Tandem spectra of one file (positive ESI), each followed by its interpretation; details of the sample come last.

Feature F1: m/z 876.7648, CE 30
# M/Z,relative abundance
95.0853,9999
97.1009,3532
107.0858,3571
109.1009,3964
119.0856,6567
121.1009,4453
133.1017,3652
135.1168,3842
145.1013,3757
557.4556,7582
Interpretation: Best ion formula, uncertain: C54H102NO7+. The spectrum may be mixed. tR 1167 s.

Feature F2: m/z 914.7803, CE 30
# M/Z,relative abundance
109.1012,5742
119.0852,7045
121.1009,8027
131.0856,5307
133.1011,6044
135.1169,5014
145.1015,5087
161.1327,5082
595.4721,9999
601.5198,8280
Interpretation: Assigned ions: 145.1015 C11H13+, 133.1011 C10H13+, 131.0856 C10H11+, 121.1009 C9H13+, 119.0852 C9H11+, 109.1012 C8H13+. Composition C57H104NO7+; not identified further. Likely class: Glycerolipids. The spectrum may be mixed. tR 1167 s.

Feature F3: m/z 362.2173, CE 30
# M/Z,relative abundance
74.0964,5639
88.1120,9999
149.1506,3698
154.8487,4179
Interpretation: Best ion formula, uncertain: C17H32NO7+. This scan alone may not settle the call. tR 1167 s.
Ranked candidates for C17H28O7 [M+NH4]+: 19% [6-oxo-6-(2-prop-2-enoyloxyethoxy)hexyl] 6-hydroxyhexanoate, C=CC(=O)OCCOC(=O)CCCCCOC(=O)CCCCCO; 81% something else

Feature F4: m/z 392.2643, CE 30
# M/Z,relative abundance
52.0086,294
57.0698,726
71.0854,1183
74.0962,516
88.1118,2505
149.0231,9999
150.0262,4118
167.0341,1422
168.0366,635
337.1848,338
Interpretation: Best ion formula, uncertain: C19H38NO7+. Another ion of the same compound would help confirm this. The spectrum may be mixed. tR 1165 s.

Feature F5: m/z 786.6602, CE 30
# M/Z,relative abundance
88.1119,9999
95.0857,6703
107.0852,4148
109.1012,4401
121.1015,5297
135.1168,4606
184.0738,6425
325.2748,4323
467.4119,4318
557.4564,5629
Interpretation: Low-mass fragments fit 135.1168 C10H15+, 109.1012 C8H13+, 107.0852 C8H11+, 95.0857 C7H11+, 88.1119 C5H14N+. tR 1168 s.

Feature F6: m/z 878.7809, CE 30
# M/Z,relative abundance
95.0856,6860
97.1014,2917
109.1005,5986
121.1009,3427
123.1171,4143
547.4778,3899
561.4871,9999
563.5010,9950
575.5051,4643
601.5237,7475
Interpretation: Best ion formula, uncertain: C54H104NO7+. tR 1166 s.

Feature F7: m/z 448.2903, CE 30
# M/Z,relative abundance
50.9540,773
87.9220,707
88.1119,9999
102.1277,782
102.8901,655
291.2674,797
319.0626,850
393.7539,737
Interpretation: Ranked ion formulas (unconfirmed): C22H42NO8+, score 0.57. Low-mass fragments fit 102.1277 C6H16N+, 88.1119 C5H14N+. tR 1165 s.

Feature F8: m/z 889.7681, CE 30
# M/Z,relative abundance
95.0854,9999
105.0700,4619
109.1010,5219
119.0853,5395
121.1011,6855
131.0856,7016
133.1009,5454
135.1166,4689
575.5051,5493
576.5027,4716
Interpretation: Best ion formula, uncertain: C55H102NO7+. The spectrum may be mixed. tR 1168 s.

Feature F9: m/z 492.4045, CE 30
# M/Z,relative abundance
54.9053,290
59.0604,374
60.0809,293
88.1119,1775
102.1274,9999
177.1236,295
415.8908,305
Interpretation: Best ion formula, uncertain: C30H54NO4+. tR 1165 s.

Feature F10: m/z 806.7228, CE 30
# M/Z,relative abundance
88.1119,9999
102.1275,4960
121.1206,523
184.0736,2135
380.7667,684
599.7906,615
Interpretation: Best ion formula, uncertain: C50H96NO6+. tR 1165 s.

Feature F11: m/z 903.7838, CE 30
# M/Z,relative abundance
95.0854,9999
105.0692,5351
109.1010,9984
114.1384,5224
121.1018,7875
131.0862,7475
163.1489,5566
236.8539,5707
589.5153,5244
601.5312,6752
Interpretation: Best ion formula, uncertain: C56H104NO7+. tR 1165 s.

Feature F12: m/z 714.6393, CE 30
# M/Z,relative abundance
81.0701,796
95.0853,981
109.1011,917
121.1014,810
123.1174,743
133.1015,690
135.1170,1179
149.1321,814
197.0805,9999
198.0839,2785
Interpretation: Fragments: 197.0805 C10H13O4+, 135.1170 C10H15+, 95.0853 C7H11+. Best ion formula, uncertain: C46H84NO4+. tR 1166 s.

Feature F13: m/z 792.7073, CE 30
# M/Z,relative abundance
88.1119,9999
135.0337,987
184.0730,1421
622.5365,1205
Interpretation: Best ion formula, uncertain: C49H94NO6+. tR 1166 s.

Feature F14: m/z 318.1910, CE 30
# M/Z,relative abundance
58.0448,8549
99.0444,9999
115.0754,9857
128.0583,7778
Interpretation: Best ion formula, uncertain: C15H28NO6+. tR 1165 s.

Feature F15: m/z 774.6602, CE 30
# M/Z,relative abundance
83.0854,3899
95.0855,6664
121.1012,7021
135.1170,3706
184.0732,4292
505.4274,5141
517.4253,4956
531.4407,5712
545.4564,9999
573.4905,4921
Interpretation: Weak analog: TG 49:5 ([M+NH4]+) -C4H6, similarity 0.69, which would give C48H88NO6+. Low-mass fragments fit 135.1170 C10H15+, 121.1012 C9H13+, 95.0855 C7H11+, 83.0854 C6H11+. tR 1165 s.

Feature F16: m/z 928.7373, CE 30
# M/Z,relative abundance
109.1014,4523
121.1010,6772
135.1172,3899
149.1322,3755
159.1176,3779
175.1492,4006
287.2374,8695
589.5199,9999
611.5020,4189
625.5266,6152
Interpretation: Low-mass fragments fit 149.1322 C11H17+, 121.1010 C9H13+, 109.1014 C8H13+. The spectrum may be mixed. tR 1166 s.

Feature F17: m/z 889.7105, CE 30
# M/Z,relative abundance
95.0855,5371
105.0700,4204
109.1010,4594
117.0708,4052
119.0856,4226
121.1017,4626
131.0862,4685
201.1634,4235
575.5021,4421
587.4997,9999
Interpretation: Composition C57H94NO6+; not identified further. Likely class: Glycerolipids. The selected precursor is its M+1 isotope peak. tR 1167 s.

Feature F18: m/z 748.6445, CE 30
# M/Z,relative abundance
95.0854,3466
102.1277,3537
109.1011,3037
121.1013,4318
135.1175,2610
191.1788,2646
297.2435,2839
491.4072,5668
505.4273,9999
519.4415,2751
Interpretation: Fragment formulas: 491.4072 C31H55O4+, 191.1788 C14H23+, 135.1175 C10H15+, 121.1013 C9H13+, 109.1011 C8H13+, 95.0854 C7H11+. Composition C46H86NO6+; not identified further. Likely class: Glycerolipids. tR 1166 s.

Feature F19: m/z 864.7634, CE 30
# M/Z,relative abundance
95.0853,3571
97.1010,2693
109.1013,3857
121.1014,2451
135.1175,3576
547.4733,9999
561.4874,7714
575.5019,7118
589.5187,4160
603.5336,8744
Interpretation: Low-mass fragments fit 109.1013 C8H13+, 97.1010 C7H13+, 95.0853 C7H11+. tR 1168 s.

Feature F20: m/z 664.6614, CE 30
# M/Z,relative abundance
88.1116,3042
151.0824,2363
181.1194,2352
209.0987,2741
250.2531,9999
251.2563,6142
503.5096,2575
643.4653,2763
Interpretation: Composition C43H86NO3+; not identified further. This scan alone may not settle the call. Much of the strong signal is not assigned to this ion. tR 1165 s.

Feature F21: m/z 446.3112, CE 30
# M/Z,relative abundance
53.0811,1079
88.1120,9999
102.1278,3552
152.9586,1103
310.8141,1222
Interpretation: Best ion formula, uncertain: C23H44NO7+. This scan alone may not settle the call. The spectrum may be mixed. tR 1164 s.

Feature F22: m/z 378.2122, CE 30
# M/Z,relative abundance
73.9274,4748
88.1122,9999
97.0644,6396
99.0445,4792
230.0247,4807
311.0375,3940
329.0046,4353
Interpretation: Best ion formula, uncertain: C17H32NO8+. This scan alone may not settle the call. tR 1163 s.

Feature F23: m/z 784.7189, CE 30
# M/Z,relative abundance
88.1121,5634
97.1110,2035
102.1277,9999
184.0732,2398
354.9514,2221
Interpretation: Best ion formula, uncertain: C51H94NO4+. This scan alone may not settle the call. tR 1167 s.

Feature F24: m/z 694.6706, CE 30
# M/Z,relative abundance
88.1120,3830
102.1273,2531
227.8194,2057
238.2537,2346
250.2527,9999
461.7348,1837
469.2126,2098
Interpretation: Likely formula C44H87NO4 ([M+H]+, ion C44H88NO4+). Likely class: Sphingolipids. tR 1168 s.

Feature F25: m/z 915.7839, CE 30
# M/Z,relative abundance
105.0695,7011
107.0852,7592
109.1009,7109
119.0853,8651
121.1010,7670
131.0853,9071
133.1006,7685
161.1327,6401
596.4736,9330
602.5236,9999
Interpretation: Best ion formula, uncertain: C57H104NO7+. Likely class: Glycerolipids. The selected precursor is its M+1 isotope peak. The spectrum may be mixed. tR 1168 s.

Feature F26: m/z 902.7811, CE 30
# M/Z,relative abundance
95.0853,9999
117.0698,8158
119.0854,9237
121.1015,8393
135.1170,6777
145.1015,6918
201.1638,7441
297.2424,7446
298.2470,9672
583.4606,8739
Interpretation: Composition C56H104NO7+; not identified further. Likely class: Glycerolipids. This scan alone may not settle the call. The spectrum may be mixed. tR 1165 s.

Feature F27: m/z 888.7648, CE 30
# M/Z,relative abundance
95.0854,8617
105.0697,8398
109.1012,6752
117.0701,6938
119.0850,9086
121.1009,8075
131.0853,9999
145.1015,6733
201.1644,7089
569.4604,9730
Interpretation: Low-mass fragments fit 131.0853 C10H11+, 121.1009 C9H13+, 119.0850 C9H11+, 105.0697 C8H9+, 95.0854 C7H11+. The spectrum may be mixed. tR 1168 s.

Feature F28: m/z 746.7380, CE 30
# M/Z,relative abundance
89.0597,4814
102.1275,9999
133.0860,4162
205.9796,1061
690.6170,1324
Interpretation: Best ion formula, uncertain: C49H96NO3+. tR 1168 s.

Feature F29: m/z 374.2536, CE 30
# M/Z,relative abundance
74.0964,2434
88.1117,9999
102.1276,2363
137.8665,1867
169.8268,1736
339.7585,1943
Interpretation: Best ion formula, uncertain: C19H36NO6+. The spectrum may be mixed. tR 1164 s.

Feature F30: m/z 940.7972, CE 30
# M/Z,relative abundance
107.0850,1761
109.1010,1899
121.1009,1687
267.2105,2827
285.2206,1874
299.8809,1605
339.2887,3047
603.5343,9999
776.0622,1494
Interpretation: Low-mass fragments fit 121.1009 C9H13+, 109.1010 C8H13+, 107.0850 C8H11+. tR 1164 s.

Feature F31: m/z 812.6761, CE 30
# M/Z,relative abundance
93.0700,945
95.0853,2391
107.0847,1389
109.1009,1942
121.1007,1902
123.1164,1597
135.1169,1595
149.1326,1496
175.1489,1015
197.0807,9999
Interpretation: Likely formula C51H86O6 ([M+NH4]+, ion C51H90NO6+). The spectrum may be mixed. tR 1163 s.

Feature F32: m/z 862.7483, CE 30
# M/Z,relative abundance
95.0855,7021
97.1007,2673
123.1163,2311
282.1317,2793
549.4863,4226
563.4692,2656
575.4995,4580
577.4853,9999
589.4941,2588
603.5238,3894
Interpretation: Best ion formula, uncertain: C53H100NO7+. This scan alone may not settle the call. tR 1168 s.

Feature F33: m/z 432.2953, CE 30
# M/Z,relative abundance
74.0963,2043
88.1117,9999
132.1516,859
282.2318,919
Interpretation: Best ion formula, uncertain: C22H42NO7+. This scan alone may not settle the call. The spectrum may be mixed. tR 1163 s.

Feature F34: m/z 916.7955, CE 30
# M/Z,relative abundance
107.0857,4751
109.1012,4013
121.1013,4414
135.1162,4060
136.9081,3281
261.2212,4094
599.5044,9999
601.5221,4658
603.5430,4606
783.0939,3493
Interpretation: Best ion formula, uncertain: C57H106NO7+. tR 1165 s.

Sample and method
Species: Caenorhabditis elegans
Acquired on: Thermo Orbitrap ID-X Tribrid
Run details: genotype: wild type; time: day 1 adult; medium: NGM plates with OP50, 51 mM NaCl; method: positive mode lipidomics, C18; material: whole worms (day 1 adults); sample source: C.Elegans tissue
Dataset: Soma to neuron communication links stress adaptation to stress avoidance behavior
